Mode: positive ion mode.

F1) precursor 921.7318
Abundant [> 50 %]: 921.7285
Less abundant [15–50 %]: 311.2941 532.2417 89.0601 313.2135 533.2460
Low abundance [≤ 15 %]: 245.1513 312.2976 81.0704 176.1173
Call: Low-mass fragments fit 89.0601 C4H9O2+, 81.0704 C6H9+. Commonly read as 89.0601 (polyethylene glycol unit), though other structures fit. Observed at 10.6 min.

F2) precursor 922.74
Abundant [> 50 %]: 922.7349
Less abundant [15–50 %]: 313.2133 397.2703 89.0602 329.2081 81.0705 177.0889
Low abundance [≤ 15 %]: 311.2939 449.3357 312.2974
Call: Low-mass fragments fit 89.0602 C4H9O2+, 81.0705 C6H9+. Commonly read as 89.0602 (polyethylene glycol unit), though other structures fit. Observed at 10.6 min.

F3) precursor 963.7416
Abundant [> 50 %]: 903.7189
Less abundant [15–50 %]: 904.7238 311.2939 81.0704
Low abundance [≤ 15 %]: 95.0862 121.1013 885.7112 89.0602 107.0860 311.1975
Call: Low-mass fragments fit 107.0860 C8H11+, 89.0602 C4H9O2+, 81.0704 C6H9+. Observed at 10.6 min.

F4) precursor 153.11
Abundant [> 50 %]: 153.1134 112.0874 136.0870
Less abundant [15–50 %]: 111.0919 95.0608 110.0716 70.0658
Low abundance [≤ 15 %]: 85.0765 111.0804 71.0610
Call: Low-mass fragments fit 85.0765 C4H9N2+, 71.0610 C3H7N2+. Observed at 10.6 min.

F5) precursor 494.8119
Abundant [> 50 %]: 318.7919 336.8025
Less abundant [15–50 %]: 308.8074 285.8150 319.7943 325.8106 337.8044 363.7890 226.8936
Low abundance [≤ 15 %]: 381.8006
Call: Likely inorganic or metal-containing ion. (p = 0.80). Observed at 10.6 min.

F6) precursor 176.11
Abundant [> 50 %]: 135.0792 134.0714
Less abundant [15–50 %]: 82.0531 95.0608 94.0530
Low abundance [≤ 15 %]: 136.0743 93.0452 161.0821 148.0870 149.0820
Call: No annotation. Observed at 10.6 min.

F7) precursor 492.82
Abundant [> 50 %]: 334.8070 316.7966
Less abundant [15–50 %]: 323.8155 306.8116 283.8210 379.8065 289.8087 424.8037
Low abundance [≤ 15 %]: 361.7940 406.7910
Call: Likely inorganic or metal-containing ion. (p = 0.80). Observed at 10.6 min.

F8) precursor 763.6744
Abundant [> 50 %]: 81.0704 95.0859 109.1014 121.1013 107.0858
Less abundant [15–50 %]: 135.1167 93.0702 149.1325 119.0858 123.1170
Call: Low-mass fragments fit 149.1325 C11H17+, 135.1167 C10H15+, 119.0858 C9H11+, 109.1014 C8H13+, 107.0858 C8H11+, 95.0859 C7H11+, 93.0702 C7H9+, 81.0704 C6H9+. Observed at 10.6 min.

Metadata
Sample origin: Euphorbiaceae
Mass spectrometer: Q-Exactive Plus
Preparation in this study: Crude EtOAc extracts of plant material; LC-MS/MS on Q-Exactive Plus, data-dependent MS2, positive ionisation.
Method: Q-Exactive Plus, ddMS2, positive mode
Extract: ethyl acetate
Setting: New Caledonia
Material: plant crude extract
Dataset: New Caledonian Euphorbiaceae part2
